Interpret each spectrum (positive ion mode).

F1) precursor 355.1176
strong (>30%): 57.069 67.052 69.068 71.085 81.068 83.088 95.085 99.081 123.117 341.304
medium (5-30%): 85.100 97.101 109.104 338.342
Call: Tentative composition C20H19O6+. Some main peaks are unassigned, so the spectrum may be mixed. Retention time: 22.4 min.

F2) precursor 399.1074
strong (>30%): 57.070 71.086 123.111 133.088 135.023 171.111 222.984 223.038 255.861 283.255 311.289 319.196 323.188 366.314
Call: Tentative composition C21H19O8+. Some main peaks are unassigned, so the spectrum may be mixed. Retention time: 22.3 min.

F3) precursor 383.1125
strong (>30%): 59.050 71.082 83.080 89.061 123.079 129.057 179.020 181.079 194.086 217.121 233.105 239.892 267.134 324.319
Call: Low-mass fragments fit 59.050 C3H7O+. Retention time: 22.2 min.

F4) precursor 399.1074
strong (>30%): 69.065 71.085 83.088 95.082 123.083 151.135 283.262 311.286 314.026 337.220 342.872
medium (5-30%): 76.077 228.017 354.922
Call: Low-mass fragments fit 71.085 C5H11+. Retention time: 22.2 min.

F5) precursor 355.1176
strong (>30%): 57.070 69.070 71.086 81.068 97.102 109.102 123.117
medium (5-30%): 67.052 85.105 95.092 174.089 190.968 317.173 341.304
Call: Low-mass fragments fit 123.117 C9H15+, 69.070 C5H9+, 57.070 C4H9+. Retention time: 21.9 min.

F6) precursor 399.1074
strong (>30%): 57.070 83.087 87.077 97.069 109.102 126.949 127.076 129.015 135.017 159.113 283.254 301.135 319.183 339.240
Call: Tentative composition C21H19O8+. Some main peaks are unassigned, so the spectrum may be mixed. Retention time: 22.1 min.

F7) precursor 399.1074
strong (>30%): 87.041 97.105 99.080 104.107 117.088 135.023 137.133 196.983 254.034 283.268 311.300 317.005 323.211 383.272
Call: Tentative composition C21H19O8+. A better scan would help confirm this. Some main peaks are unassigned, so the spectrum may be mixed. Retention time: 21.9 min.

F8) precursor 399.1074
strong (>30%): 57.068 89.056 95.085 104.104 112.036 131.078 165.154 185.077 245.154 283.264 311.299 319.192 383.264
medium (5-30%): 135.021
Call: Low-mass fragments fit 95.085 C7H11+. Retention time: 21.7 min.

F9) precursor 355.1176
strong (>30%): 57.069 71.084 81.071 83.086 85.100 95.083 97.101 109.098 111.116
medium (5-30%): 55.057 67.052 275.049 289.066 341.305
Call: Tentative composition C20H19O6+. A better scan would help confirm this. Some main peaks are unassigned, so the spectrum may be mixed. Retention time: 21.8 min.

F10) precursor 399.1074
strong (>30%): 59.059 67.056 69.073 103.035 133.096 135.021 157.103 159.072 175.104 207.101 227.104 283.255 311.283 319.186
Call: Tentative composition C21H19O8+. A better scan would help confirm this. Some main peaks are unassigned, so the spectrum may be mixed. Retention time: 22.2 min.

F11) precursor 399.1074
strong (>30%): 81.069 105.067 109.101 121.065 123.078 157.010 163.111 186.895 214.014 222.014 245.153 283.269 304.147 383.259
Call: Tentative composition C21H19O8+. Some main peaks are unassigned, so the spectrum may be mixed. Retention time: 22.0 min.

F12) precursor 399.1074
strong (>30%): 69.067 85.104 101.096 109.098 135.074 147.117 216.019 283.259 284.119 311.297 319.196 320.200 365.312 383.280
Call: Low-mass fragments fit 147.117 C11H15+. Retention time: 22.4 min.

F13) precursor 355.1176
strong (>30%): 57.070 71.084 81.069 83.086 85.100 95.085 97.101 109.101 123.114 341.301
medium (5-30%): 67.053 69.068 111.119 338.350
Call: Tentative composition C20H19O6+. Retention time: 22.3 min.

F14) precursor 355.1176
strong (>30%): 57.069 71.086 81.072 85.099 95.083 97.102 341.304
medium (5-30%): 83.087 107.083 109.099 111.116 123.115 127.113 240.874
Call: Low-mass fragments fit 111.116 C8H15+, 97.102 C7H13+, 57.069 C4H9+. Retention time: 22.1 min.

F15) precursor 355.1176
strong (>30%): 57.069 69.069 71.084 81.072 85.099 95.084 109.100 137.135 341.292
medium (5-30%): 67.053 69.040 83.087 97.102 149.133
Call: Tentative composition C20H19O6+. A better scan would help confirm this. Some main peaks are unassigned, so the spectrum may be mixed. Retention time: 22.0 min.

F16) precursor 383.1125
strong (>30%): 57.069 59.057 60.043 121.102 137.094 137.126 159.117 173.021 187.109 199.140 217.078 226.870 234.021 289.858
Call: Low-mass fragments fit 121.102 C9H13+, 60.043 C2H6NO+, 57.069 C4H9+. Retention time: 21.9 min.

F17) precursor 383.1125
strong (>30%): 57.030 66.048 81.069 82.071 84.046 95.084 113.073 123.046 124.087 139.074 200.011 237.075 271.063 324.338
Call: Tentative composition C21H19O7+. Some main peaks are unassigned, so the spectrum may be mixed. Retention time: 22.4 min.

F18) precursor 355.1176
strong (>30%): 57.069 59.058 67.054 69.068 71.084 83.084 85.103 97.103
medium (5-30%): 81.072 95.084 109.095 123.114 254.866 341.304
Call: Low-mass fragments fit 83.084 C6H11+, 67.054 C5H7+. Retention time: 22.2 min.

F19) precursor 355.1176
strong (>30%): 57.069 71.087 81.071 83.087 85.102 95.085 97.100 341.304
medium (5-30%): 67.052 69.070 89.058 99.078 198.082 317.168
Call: Low-mass fragments fit 97.100 C7H13+, 95.085 C7H11+, 85.102 C6H13+, 69.070 C5H9+. Retention time: 22.1 min.

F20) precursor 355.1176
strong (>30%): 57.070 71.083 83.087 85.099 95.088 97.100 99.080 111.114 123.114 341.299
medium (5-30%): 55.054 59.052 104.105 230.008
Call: Tentative composition C20H19O6+. Some main peaks are unassigned, so the spectrum may be mixed. Retention time: 21.9 min.

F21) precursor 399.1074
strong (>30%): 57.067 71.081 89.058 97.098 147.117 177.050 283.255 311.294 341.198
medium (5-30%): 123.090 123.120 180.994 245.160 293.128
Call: Low-mass fragments fit 147.117 C11H15+. Retention time: 21.8 min.

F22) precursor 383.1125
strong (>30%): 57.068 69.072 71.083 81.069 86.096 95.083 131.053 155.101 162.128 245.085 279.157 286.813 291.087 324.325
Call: Low-mass fragments fit 162.128 C11H16N+, 86.096 C5H12N+, 81.069 C6H9+. Often a marker: 86.096 (leucine or isoleucine immonium); isomers are possible. Retention time: 22.3 min.

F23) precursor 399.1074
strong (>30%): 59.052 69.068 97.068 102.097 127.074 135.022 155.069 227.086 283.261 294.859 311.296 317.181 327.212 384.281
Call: Tentative composition C21H19O8+. A better scan would help confirm this. Some main peaks are unassigned, so the spectrum may be mixed. Retention time: 22.0 min.

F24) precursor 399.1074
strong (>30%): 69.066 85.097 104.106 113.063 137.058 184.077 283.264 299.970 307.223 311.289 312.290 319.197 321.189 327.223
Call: Low-mass fragments fit 104.106 C5H14NO+. Often a marker: 104.106 (choline); isomers are possible. Retention time: 21.7 min.

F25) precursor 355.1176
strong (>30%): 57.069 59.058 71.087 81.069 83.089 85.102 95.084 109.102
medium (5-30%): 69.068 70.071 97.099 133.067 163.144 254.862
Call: Tentative composition C20H19O6+. Some main peaks are unassigned, so the spectrum may be mixed. Retention time: 22.0 min.

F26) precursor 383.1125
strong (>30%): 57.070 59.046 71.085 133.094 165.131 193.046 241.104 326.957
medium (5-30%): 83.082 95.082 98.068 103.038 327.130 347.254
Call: Low-mass fragments fit 71.085 C5H11+, 57.070 C4H9+. Retention time: 21.8 min.

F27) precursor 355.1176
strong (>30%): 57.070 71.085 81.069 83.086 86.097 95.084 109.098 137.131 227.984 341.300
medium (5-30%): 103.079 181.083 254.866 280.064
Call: Low-mass fragments fit 137.131 C10H17+, 86.097 C5H12N+, 83.086 C6H11+, 71.085 C5H11+, 57.070 C4H9+. Often a marker: 86.097 (leucine or isoleucine immonium); isomers are possible. Retention time: 21.6 min.

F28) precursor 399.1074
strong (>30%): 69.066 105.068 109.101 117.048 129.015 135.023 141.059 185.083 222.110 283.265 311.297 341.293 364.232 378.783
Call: Tentative composition C21H19O8+. A better scan would help confirm this. Some main peaks are unassigned, so the spectrum may be mixed. Retention time: 22.1 min.

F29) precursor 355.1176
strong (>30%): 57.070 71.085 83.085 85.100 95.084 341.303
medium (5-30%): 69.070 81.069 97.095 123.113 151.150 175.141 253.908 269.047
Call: Tentative composition C20H19O6+. Retention time: 21.7 min.

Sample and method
Organism: Homo sapiens
Acquired on: 6520 Quadrupole Time-of-Flight LC/MS
Study design: In vitro metabolism of curcumin by human liver microsomes, analysed by LC-MS to detect curcumin metabolites.
Preparation in this study: Curcumin incubated with human liver microsomes in vitro; analysed by LC-QTOF MS on an Agilent 6520.
Treatment: curcumin
Setting: in vitro incubation
Material: human liver microsomes
Project: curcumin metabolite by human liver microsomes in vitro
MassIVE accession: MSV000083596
